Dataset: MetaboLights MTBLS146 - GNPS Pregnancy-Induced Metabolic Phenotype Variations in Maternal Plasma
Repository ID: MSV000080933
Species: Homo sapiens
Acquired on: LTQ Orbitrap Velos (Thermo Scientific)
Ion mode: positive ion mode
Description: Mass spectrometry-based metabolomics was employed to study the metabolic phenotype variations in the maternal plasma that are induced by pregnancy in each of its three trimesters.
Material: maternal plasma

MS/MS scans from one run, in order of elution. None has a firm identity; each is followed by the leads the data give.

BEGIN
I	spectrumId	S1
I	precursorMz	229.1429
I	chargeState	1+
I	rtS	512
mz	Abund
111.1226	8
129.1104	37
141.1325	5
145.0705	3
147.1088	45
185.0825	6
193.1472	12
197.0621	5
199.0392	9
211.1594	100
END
Tentative composition C12H21O4+. This scan alone may not settle the call. Some main peaks are unassigned, so the spectrum may be mixed.

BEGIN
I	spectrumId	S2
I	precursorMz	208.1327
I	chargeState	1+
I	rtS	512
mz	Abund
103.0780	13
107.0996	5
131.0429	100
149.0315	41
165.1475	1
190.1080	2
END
Tentative composition C12H18NO2+. This scan alone may not settle the call. Some main peaks are unassigned, so the spectrum may be mixed.

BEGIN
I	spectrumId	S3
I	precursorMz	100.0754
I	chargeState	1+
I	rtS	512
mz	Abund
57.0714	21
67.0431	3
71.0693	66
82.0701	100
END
Tentative composition C5H10NO+. Some main peaks are unassigned, so the spectrum may be mixed.

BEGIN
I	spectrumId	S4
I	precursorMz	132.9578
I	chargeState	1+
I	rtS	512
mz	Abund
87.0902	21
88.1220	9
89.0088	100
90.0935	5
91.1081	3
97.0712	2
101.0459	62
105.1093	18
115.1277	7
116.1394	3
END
Likely inorganic or metal-containing ion. This scan alone may not settle the call.

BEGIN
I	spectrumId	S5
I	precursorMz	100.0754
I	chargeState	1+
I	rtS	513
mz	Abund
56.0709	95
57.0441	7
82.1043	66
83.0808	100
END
Tentative composition C5H10NO+. Some main peaks are unassigned, so the spectrum may be mixed.

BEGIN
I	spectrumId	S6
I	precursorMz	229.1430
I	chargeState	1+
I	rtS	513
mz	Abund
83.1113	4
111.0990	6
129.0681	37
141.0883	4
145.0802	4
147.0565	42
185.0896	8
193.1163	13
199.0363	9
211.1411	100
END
Tentative composition C12H21O4+. This scan alone may not settle the call. Some main peaks are unassigned, so the spectrum may be mixed.

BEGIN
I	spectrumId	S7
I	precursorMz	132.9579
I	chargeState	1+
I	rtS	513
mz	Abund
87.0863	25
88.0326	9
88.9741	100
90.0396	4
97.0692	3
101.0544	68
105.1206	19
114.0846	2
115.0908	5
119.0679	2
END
Likely inorganic or metal-containing ion. This scan alone may not settle the call.

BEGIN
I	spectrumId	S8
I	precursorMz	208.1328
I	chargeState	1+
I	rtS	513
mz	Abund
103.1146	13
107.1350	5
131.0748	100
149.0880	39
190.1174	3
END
Tentative composition C12H18NO2+. Some main peaks are unassigned, so the spectrum may be mixed.
